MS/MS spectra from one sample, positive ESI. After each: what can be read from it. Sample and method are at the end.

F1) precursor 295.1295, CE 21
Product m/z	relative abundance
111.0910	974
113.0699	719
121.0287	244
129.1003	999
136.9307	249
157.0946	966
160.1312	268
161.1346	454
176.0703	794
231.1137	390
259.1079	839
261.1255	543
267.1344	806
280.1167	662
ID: Precursor loses CO to 267.1344, 2 H2O to 259.1079, CH2O2 + H2O to 231.1137. Small ions: 113.0699 C5H9N2O+, 111.0910 C6H11N2+. No confident formula. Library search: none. tR 809 s.

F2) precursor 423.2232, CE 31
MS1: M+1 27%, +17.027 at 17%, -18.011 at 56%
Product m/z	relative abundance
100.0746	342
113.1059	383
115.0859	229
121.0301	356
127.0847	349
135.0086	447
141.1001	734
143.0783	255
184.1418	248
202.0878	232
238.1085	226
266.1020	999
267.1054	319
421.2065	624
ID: Small ions: 115.0859 C5H11N2O+, 113.1059 C6H13N2+, 100.0746 C5H10NO+. No confident formula. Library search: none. tR 810 s.

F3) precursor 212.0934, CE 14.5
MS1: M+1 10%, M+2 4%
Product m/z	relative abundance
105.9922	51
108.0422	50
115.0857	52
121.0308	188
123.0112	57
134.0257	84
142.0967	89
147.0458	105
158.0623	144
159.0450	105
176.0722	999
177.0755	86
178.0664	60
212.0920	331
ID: Precursor loses 2 H2O to 176.0722, 3 H2O to 158.0623, C3H9NO2 to 121.0308. Candidate ion formulas, none certain: C7H18NO4S+, score 0.71. Top candidate: [M+H]+ of C7H17NO4S. Assuming C7H18NO4S+: fragments: 176.0722 C7H14NO2S+, 159.0450 C7H11O2S+, 158.0623 C7H12NOS+, 147.0458 C6H11O2S+, 134.0257 C4H8NO2S+, 121.0308 C4H9O2S+. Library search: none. tR 812 s.

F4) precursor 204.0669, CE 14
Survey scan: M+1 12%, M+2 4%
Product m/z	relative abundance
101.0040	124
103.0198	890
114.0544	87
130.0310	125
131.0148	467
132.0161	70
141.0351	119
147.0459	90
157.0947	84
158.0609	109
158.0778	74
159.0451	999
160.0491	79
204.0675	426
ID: Precursor loses CH3NO to 159.0451, CH2O2 to 158.0609. No confident formula. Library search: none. tR 813 s.

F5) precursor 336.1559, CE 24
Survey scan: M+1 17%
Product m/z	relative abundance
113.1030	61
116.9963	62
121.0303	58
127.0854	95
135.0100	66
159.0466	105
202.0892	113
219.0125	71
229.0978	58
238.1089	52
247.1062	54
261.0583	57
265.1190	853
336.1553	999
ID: Candidate ion formulas, none certain: C13H26N3O5S+, score 0.56. Top candidate: [M+H]+ of C13H25N3O5S. Assuming C13H26N3O5S+: main product ions: 265.1190 C10H21N2O4S+, 238.1089 C9H20NO4S+, 229.0978 C10H17N2O2S+, 159.0466 C7H11O2S+, 135.0100 C4H7O3S+, 127.0854 C6H11N2O+, 121.0303 C4H9O2S+. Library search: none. tR 813 s.

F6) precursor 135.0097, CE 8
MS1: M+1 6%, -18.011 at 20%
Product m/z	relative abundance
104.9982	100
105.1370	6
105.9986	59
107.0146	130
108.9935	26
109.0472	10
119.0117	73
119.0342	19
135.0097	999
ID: Precursor loses CO to 107.0146, CH2O to 104.9982. No confident formula. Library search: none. tR 815 s.

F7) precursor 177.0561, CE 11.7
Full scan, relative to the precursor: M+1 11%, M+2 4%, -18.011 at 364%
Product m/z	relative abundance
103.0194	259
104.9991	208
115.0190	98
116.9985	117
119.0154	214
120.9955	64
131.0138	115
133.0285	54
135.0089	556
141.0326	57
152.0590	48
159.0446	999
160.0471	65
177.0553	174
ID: Reads as aluminium adduct ion (AlC5H12NO4+). Estimated probability 0.73. tR 815 s.

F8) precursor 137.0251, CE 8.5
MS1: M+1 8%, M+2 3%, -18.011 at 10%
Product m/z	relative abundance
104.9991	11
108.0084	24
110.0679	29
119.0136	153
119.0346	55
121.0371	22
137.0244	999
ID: Precursor loses H2O to 119.0136. No confident formula. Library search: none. tR 815 s.

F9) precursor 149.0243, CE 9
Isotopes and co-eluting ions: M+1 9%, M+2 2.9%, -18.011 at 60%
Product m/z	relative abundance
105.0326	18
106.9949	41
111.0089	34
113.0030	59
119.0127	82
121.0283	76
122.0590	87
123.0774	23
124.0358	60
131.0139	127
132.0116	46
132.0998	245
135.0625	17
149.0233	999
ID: Precursor loses H2O to 131.0139, CO to 121.0283, CH2O to 119.0127, 2 H2O to 113.0030. No confident formula. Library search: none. tR 819 s.

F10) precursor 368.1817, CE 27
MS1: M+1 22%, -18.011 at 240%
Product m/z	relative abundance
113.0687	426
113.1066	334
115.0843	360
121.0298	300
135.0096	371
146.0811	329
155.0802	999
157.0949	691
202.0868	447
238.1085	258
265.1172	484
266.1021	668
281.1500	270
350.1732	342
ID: Small ions: 155.0802 C7H11N2O2+, 113.1066 C6H13N2+. No confident formula. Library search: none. tR 821 s.

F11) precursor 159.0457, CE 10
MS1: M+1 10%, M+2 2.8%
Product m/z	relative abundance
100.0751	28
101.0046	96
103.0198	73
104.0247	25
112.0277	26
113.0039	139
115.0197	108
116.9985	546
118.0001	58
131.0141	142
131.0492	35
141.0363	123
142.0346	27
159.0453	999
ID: Precursor loses C2H4 to 131.0141, C3H6 to 116.9985, C2H6O to 113.0039. No confident formula. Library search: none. tR 823 s.

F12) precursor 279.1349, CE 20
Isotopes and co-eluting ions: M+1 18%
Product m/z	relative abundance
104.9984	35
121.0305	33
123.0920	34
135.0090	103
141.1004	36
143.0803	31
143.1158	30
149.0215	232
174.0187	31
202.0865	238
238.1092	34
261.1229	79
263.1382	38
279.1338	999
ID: Precursor loses H2O to 261.1229. Small ions: 143.0803 C6H11N2O2+, 141.1004 C7H13N2O+. No confident formula. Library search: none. tR 824 s.

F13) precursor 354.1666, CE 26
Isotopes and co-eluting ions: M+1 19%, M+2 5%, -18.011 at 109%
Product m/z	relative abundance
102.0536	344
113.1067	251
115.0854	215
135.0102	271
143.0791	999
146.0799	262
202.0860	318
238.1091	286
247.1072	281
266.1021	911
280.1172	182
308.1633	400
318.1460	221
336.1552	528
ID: Precursor loses H2O to 336.1552, 2 H2O to 318.1460. Small ions: 146.0799 C6H12NO3+, 115.0854 C5H11N2O+, 102.0536 C4H8NO2+. No confident formula. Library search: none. tR 827 s.

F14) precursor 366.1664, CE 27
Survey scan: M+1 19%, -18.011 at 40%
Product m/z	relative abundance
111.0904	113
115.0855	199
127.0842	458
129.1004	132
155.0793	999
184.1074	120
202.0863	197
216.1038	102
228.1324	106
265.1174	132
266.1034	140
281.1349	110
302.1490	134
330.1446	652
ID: Precursor loses 2 H2O to 330.1446. Small ions: 115.0855 C5H11N2O+, 111.0904 C6H11N2+. No confident formula. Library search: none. tR 828 s.

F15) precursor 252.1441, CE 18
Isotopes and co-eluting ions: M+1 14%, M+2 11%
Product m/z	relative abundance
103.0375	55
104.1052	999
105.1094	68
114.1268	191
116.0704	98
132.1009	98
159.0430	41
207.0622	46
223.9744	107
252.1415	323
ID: Small ions: 132.1009 C6H14NO2+, 114.1268 C7H16N+, 103.0375 C4H7O3+. No confident formula. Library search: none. tR 831 s.

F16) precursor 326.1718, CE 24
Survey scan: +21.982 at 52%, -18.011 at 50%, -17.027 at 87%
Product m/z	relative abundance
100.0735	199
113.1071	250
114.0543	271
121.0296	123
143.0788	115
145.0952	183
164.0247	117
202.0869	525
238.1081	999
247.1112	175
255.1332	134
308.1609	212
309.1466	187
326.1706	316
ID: Precursor loses H2O to 308.1609. Small ions: 114.0543 C5H8NO2+. No confident formula. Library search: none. tR 831 s.

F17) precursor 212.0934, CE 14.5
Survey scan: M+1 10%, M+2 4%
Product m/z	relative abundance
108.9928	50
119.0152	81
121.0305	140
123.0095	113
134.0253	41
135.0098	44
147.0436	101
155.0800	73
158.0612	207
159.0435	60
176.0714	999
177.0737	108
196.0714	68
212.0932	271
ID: Precursor loses 2 H2O to 176.0714, 3 H2O to 158.0612, C3H9NO2 to 121.0305. Candidate ion formulas, none certain: C7H18NO4S+, score 0.36. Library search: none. tR 834 s.

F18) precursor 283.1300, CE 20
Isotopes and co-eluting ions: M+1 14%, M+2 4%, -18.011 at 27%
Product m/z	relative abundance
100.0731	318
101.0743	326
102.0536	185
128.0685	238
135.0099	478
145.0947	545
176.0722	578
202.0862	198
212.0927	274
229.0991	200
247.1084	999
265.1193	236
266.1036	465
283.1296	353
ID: Likely formula C10H22N2O5S ([M+H]+, ion C10H23N2O5S+). Estimated probability 0.75. tR 834 s.
Annotated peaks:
283.1296 precursor
266.1036 C10H20NO5S+ (NH3 lost)
265.1193 C10H21N2O4S+ (H2O lost)
247.1084 C10H19N2O3S+ (2 H2O lost)
229.0991 C10H17N2O2S+ (3 H2O lost)
212.0927 C7H18NO4S+ (C3H5NO lost)
176.0722 C7H14NO2S+
135.0099 C4H7O3S+
128.0685 C6H10NO2+
102.0536 C4H8NO2+

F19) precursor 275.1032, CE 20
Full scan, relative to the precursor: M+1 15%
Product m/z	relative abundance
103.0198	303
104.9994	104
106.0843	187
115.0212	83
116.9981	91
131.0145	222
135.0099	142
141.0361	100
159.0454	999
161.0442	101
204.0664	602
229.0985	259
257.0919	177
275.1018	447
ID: Precursor loses H2O to 257.0919, CH2O2 to 229.0985. No confident formula. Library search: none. tR 835 s.

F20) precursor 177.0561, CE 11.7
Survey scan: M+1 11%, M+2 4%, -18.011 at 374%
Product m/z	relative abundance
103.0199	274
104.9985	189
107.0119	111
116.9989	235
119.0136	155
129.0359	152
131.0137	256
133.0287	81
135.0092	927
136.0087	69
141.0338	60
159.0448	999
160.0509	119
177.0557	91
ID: Reads as aluminium adduct ion (AlC5H12NO4+). Estimated probability 0.73. tR 837 s.

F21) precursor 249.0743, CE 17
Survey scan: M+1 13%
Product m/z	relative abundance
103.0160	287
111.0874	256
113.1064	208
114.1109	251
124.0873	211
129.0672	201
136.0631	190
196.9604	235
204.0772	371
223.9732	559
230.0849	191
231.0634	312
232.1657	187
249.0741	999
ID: Precursor loses H2O to 231.0634. Small ions: 113.1064 C6H13N2+. No confident formula. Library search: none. tR 838 s.

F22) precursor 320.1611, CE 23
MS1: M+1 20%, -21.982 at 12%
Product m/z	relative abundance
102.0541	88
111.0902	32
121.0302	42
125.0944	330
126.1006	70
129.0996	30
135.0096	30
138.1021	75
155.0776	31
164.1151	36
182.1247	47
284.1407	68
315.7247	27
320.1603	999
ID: Precursor loses 2 H2O to 284.1407. Small ions: 111.0902 C6H11N2+, 102.0541 C4H8NO2+. No confident formula. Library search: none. tR 838 s.

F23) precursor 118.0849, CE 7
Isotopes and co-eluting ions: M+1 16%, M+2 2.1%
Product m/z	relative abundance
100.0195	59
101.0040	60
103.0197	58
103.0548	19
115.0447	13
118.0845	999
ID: Ion formula C5H12NO2+; adduct and structure open. This scan alone may not settle the call. tR 838 s.

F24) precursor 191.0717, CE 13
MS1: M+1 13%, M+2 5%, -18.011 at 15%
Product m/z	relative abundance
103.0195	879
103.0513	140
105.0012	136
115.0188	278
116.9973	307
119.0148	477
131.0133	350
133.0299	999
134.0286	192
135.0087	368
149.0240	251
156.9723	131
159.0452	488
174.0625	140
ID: Precursor loses CH4O to 159.0452, C3H6 to 149.0240, C4H8 to 135.0087. No confident formula. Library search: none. tR 841 s.

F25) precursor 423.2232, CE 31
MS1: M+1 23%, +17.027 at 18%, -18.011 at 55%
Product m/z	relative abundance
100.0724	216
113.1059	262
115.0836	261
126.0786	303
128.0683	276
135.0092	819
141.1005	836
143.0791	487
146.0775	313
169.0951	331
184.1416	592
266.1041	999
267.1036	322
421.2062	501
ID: Small ions: 169.0951 C8H13N2O2+, 141.1005 C7H13N2O+, 113.1059 C6H13N2+. No confident formula. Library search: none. tR 842 s.

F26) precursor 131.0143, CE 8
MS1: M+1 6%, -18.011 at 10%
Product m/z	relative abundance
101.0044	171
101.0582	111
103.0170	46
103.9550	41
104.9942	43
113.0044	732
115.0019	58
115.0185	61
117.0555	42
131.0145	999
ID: Precursor loses H2O to 113.0044, CH2O to 101.0044. No confident formula. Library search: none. tR 842 s.

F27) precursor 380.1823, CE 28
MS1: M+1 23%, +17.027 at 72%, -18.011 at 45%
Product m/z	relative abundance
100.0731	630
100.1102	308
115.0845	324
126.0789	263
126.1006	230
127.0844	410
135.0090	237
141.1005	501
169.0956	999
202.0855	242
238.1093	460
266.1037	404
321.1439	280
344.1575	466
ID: Small ions: 169.0956 C8H13N2O2+, 141.1005 C7H13N2O+. No confident formula. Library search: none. tR 843 s.

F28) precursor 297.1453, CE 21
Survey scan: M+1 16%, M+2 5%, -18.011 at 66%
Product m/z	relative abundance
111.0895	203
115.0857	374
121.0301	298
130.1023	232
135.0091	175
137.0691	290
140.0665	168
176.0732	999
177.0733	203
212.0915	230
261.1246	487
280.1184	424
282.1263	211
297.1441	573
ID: Precursor loses NH3 to 280.1184, 2 H2O to 261.1246. Small ions: 115.0857 C5H11N2O+. No confident formula. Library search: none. tR 845 s.

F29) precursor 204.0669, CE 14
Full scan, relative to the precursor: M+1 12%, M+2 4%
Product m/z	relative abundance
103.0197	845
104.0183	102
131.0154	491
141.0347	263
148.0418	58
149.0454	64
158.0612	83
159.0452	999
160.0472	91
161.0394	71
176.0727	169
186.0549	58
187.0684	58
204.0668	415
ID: Precursor loses CO to 176.0727, CH3NO to 159.0452. No confident formula. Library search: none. tR 845 s.

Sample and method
Source: Homo sapiens
Acquired on: Agilent 6550 QTOF
Run details: method: HILIC positive mode; material: follicular fluid; fertility status: Control; sample source: Follicular fluid
Data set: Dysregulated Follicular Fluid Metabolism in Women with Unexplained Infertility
